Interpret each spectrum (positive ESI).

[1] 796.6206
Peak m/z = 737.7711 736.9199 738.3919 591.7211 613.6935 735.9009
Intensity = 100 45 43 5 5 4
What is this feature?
Best ion formula, uncertain: C44H88NNaO7P+. This scan alone may not settle the call. Some main peaks are unassigned, so the spectrum may be mixed. RT = 1378 s

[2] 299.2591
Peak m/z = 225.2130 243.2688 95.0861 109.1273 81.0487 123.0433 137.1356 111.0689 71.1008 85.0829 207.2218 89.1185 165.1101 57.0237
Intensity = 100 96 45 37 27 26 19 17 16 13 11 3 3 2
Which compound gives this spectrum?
Ion formula C18H35O3+; adduct and structure open. Some main peaks are unassigned, so the spectrum may be mixed. RT = 1369 s

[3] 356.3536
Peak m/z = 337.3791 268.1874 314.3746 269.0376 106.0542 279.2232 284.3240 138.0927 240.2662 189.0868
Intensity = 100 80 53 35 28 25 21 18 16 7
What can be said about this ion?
Best ion formula, uncertain: C22H46NO2+. Some main peaks are unassigned, so the spectrum may be mixed. RT = 1376 s

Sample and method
Organism: Homo sapiens
MS platform: LTQ Orbitrap Velos
Study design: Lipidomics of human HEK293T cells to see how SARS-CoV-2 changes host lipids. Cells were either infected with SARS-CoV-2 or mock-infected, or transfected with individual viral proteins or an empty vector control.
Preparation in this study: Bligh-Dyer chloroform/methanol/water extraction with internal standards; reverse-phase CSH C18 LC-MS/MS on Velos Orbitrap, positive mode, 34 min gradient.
This injection: treatment: GFP plasmid; time: 48 h; material: cells; strain: HEK293T
Study: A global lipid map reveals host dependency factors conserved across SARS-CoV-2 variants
